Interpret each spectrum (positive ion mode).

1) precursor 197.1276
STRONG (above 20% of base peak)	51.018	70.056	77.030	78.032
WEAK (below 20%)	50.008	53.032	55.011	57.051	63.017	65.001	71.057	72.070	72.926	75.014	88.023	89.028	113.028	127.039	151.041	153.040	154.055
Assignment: Ion formula C10H17N2O2+; adduct and structure open. This scan alone may not settle the call. Much of the strong signal is not assigned to this ion. Eluted at 60 s.

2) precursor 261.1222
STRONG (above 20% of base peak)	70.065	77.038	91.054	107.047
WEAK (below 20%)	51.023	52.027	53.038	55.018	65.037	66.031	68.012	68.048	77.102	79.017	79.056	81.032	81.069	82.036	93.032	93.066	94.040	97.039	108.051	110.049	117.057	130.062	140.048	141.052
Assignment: Likely cyclo(tyrosyl-prolyl), O=C1NC(Cc2ccc(O)cc2)C(=O)N2CCCC12 or a close isomer (C14H16N2O3, [M+H]+). Class: Carboxylic acids and derivatives. (p = 0.89). Eluted at 58 s.
Assigned peaks: 55.018 C3H3O+; 65.037 C5H5+; 68.012 C3H2NO+; 68.048 C4H6N+; 70.065 C4H8N+; 77.038 C6H5+; 79.017 C5H3O+; 81.032 C5H5O+; 91.054 C7H7+; 93.032 C6H5O+; 97.039 C4H5N2O+
Candidates for C14H16N2O3 [M+H]+, with the chance of each: cyclo(tyrosyl-prolyl), O=C1NC(Cc2ccc(O)cc2)C(=O)N2CCCC12 89%; something else 11%

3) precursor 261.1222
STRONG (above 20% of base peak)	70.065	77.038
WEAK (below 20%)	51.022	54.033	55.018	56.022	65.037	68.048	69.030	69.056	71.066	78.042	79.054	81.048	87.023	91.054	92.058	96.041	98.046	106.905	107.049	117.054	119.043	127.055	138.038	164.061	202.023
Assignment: Tentatively cyclo(tyrosyl-prolyl), O=C1NC(Cc2ccc(O)cc2)C(=O)N2CCCC12 or a related isomer (C14H16N2O3, [M+H]+). Class: Carboxylic acids and derivatives. (p = 0.63). Eluted at 59 s.
Assigned peaks: 51.022 C4H3+; 55.018 C3H3O+; 65.037 C5H5+; 68.048 C4H6N+; 70.065 C4H8N+; 77.038 C6H5+; 79.054 C6H7+; 91.054 C7H7+; 107.049 C7H7O+
Candidates for C14H16N2O3 [M+H]+, with the chance of each: cyclo(tyrosyl-prolyl), O=C1NC(Cc2ccc(O)cc2)C(=O)N2CCCC12 63%; O=C1C2CCCN2C(=O)C(Cc2ccccc2)N1O (in silico) 3%; something else 34%

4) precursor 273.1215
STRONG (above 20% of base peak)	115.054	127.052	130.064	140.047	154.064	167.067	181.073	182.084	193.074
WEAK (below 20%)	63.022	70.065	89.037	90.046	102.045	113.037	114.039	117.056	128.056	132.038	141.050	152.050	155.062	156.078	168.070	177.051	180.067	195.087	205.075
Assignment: Likely formula C15H16N2O3 ([M+H]+, ion C15H17N2O3+). (p = 0.88). Eluted at 59 s.
Assigned peaks: 63.022 C5H3+; 70.065 C4H8N+; 113.037 C9H5+; 115.054 C9H7+; 127.052 C10H7+; 130.064 C9H8N+; 152.050 C11H6N+; 154.064 C11H8N+; 193.074 C13H9N2+; 205.075 C14H9N2+
Candidates for C15H16N2O3 [M+H]+, with the chance of each: OCC(O)C(O)Cc1nccc2c1[nH]c1ccccc12 (in silico) 11%; 4-(9H-Pyrido[3,4-b]indol-1-yl)-1,2,4-butanetriol, OCC(O)CC(O)c1nccc2c1[nH]c1ccccc12 3%; something else 86%

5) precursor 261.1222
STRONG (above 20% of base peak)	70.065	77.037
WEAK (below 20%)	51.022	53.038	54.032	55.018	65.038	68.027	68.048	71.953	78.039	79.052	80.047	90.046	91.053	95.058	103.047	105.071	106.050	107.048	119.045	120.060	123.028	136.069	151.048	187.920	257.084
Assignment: Likely cyclo(tyrosyl-prolyl), O=C1NC(Cc2ccc(O)cc2)C(=O)N2CCCC12 or a close isomer (C14H16N2O3, [M+H]+). Class: Carboxylic acids and derivatives. (p = 0.89). Eluted at 59 s.
Assigned peaks: 51.022 C4H3+; 53.038 C4H5+; 55.018 C3H3O+; 65.038 C5H5+; 68.048 C4H6N+; 70.065 C4H8N+; 77.037 C6H5+; 91.053 C7H7+; 107.048 C7H7O+; 119.045 C3H7N2O3+; 151.048 C7H7N2O2+
Candidates for C14H16N2O3 [M+H]+, with the chance of each: cyclo(tyrosyl-prolyl), O=C1NC(Cc2ccc(O)cc2)C(=O)N2CCCC12 89%; something else 11%

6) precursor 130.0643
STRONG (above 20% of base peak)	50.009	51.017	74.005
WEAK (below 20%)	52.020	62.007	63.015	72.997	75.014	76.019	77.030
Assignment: Best ion formula, uncertain: C9H8N+. Much of the strong signal is not assigned to this ion. Eluted at 60 s.

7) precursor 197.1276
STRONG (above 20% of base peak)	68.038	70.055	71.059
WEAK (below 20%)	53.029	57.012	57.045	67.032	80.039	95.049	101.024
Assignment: Best ion formula, uncertain: C10H17N2O2+. This scan alone may not settle the call. Much of the strong signal is not assigned to this ion. Eluted at 59 s.

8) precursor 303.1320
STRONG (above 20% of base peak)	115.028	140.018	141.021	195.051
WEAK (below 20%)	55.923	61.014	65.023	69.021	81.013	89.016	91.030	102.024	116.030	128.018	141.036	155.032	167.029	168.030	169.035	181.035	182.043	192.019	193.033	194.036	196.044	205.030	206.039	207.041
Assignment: Likely metal adduct ion. (p = 0.51). Eluted at 56 s.

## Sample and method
Organism or sample type: Antarctic bacteria
Acquired on: Agilent QTOF
Medium: ISP2
Study: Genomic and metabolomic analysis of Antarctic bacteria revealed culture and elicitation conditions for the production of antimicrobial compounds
Keywords: Metabolome, Antarctic, Bacteria
MassIVE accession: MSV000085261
